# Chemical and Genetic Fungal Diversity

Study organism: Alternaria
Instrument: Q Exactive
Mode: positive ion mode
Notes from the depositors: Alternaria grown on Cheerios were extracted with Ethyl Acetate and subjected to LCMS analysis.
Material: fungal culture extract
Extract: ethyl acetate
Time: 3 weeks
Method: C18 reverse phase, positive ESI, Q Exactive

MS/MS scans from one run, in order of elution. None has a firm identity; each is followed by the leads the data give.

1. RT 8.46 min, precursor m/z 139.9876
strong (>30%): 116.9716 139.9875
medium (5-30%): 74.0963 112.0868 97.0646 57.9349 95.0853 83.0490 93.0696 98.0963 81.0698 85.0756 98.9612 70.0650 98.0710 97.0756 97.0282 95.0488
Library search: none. No formula scored well.

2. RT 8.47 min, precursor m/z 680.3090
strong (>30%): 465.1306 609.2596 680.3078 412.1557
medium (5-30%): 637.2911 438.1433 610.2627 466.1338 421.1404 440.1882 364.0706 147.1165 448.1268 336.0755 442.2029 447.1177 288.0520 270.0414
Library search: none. No formula scored well. Low-mass fragments fit 147.1165 C11H15+.

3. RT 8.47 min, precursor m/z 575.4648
strong (>30%): 81.0697 [C6H9+] 95.0853 [C7H11+] 67.0542 [C5H7+] 147.1164 [C11H15+] 123.1165 [C9H15+] 109.1009 [C8H13+] 575.4615 [precursor] 279.2310 [C18H31O2+]
medium (5-30%): 69.0698 [C5H9+] 121.1008 [C9H13+] 165.1270 [C11H17O+] 83.0853 [C6H11+] 93.0697 [C7H9+] 97.1010 [C7H13+] 557.4536 [C36H61O4+] 107.0853 [C8H11+] 119.0852 [C9H11+] 137.1322 [C10H17+]
Tentative composition C36H63O5+.

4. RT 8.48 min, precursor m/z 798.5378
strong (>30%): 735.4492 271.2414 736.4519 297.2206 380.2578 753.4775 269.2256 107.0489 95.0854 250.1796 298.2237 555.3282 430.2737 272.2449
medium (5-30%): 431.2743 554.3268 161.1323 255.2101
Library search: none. No formula scored well. Low-mass fragments fit 161.1323 C12H17+, 107.0489 C7H7O+, 95.0854 C7H11+.

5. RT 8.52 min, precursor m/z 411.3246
strong (>30%): 214.1069 191.1062 [C12H15O2+] 182.1172 69.0698 [C5H9+] 173.0957 [C12H13O+] 411.3261 [precursor]
medium (5-30%): 393.3143 [C28H41O+] 394.2725 175.1114 [C12H15O+] 83.0853 [C6H11+] 170.1172 213.1633 [C16H21+] 95.0853 [C7H11+] 57.0701 [C4H9+] 109.1010 [C8H13+] 225.1631 [C17H21+] 81.0697 [C6H9+] 143.0852 [C11H11+]
The ion is C28H43O2+.

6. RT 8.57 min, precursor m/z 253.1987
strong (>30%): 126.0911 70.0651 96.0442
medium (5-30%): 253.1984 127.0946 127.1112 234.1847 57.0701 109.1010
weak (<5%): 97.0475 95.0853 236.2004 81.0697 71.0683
The ion is C15H26NO2+. The selected precursor is its M+1 isotope peak.

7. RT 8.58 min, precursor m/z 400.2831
strong (>30%): 200.0914 400.2844 [precursor] 382.2736 [C25H36NO2+] 156.1016 [C8H14NO2+] 201.1633 [C15H21+]
medium (5-30%): 187.1478 [C14H19+] 182.1172 [C10H16NO2+] 203.1791 [C15H23+] 145.1009 [C11H13+] 149.1322 [C11H17+] 168.1015 [C9H14NO2+] 196.1329 [C11H18NO2+] 119.0853 [C9H11+] 219.2103 [C16H27+] 95.0853 [C7H11+] 107.0853 [C8H11+] 227.1790 [C17H23+] 123.1165 [C9H15+]
Ion C25H38NO3+, likely [M+H]+ of C25H37NO3; structure open.
Chance of each structure for C25H37NO3 [M+H]+: CC=C(C)C1C(C)=CC2CCCC(C)C2C1C(=O)C1=C(O)C(C(C)C)N(C)C1=O: 0.42; CC=C(C)C1C(C)=CC2CCCC(C)C2C1C(O)=C1C(=O)NC(C(C)CC)C1=O (in silico): 0.04; something else: 0.54

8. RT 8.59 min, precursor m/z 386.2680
strong (>30%): 214.1069 386.2678 [precursor] 368.2574 [C24H34NO2+] 170.1172 [C9H16NO2+] 173.1321 [C13H17+]
medium (5-30%): 196.1328 [C11H18NO2+] 191.1790 [C14H23+] 123.1165 [C9H15+] 175.1479 [C13H19+] 257.2258 [C19H29+] 95.0853 [C7H11+] 199.1476 [C15H19+] 196.0963 [C10H14NO3+] 109.1010 [C8H13+] 121.1009 [C9H13+] 279.1584 119.0853 [C9H11+] 182.1172 [C10H16NO2+]
Ion C24H36NO3+, likely [M+H]+ of C24H35NO3; structure open.

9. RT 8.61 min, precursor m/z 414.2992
strong (>30%): 214.1068 414.2995 [precursor] 170.1171 [C9H16NO2+] 396.2885 [C26H38NO2+]
medium (5-30%): 182.1172 [C10H16NO2+] 215.1103 97.0646 [C6H9O+] 196.1328 [C11H18NO2+] 269.1894 [C19H25O+] 187.1477 [C14H19+] 69.0698 [C5H9+] 196.0962 [C10H14NO3+] 201.1633 [C15H21+] 183.1206 119.0853 [C9H11+] 227.1789 [C17H23+] 219.2102 [C16H27+] 149.1320 [C11H17+]
Ion C26H40NO3+, likely [M+H]+ of C26H39NO3; structure open.
Chance of each structure for C26H39NO3 [M+H]+: CC=C(C)C1C=CC2CC(C)CC(C)C2C1C(O)=C1C(=O)C(C(C)CC)N(C)C1=O: 0.28; Trichobotrysin E, CC=C(C)C1C(C)=CC2CCCC(C)C2C1C(O)=C1C(=O)C(C(C)CC)N(C)C1=O: 0.17; something else: 0.55

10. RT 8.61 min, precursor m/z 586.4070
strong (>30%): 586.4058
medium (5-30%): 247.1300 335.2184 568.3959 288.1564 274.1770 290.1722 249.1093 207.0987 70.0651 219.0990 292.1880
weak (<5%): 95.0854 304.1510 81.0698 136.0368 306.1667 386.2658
Tentative composition C35H56NO6+. This scan alone may not settle the call.

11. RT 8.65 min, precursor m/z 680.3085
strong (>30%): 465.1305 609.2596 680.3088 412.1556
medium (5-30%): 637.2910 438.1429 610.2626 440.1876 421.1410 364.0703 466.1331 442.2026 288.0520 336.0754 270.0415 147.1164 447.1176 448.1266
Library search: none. No formula scored well. Low-mass fragments fit 147.1164 C11H15+.

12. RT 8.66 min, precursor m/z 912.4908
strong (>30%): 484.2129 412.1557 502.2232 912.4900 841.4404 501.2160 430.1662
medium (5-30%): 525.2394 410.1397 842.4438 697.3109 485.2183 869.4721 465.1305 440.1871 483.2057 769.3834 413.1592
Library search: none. No formula scored well.

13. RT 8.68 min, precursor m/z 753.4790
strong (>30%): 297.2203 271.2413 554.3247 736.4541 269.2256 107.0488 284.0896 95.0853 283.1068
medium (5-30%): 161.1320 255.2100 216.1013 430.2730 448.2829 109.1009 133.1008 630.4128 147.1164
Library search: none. Candidate ion formulas, none certain: C40H70N2O9P+, score 0.19. Neutral losses: NH3 to 736.4541. Low-mass fragments fit 161.1320 C12H17+, 147.1164 C11H15+, 133.1008 C10H13+, 109.1009 C8H13+, 107.0488 C7H7O+, 95.0853 C7H11+.

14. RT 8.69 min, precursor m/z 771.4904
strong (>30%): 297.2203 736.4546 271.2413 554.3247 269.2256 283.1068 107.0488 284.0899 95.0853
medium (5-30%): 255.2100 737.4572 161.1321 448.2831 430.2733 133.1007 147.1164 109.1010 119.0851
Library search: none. No formula scored well. Neutral losses: H2O + NH3 to 736.4546. Low-mass fragments fit 161.1321 C12H17+, 147.1164 C11H15+, 133.1007 C10H13+, 119.0851 C9H11+, 109.1010 C8H13+, 107.0488 C7H7O+, 95.0853 C7H11+.

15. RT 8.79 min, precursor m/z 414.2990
strong (>30%): 214.1068 414.2979 [precursor] 170.1170 [C9H16NO2+] 396.2881 [C26H38NO2+]
medium (5-30%): 182.1171 [C10H16NO2+] 196.1328 [C11H18NO2+] 215.1102 69.0698 [C5H9+] 187.1477 [C14H19+] 201.1633 [C15H21+] 119.0852 [C9H11+] 219.2101 [C16H27+] 227.1789 [C17H23+] 196.0962 [C10H14NO3+] 149.1321 [C11H17+] 95.0853 [C7H11+] 210.1479 [C12H20NO2+] 203.1790 [C15H23+]
Ion C26H40NO3+, likely [M+H]+ of C26H39NO3; structure open.
Chance of each structure for C26H39NO3 [M+H]+: CC=C(C)C1C=CC2CC(C)CC(C)C2C1C(O)=C1C(=O)C(C(C)CC)N(C)C1=O: 0.28; Trichobotrysin E, CC=C(C)C1C(C)=CC2CCCC(C)C2C1C(O)=C1C(=O)C(C(C)CC)N(C)C1=O: 0.17; something else: 0.55
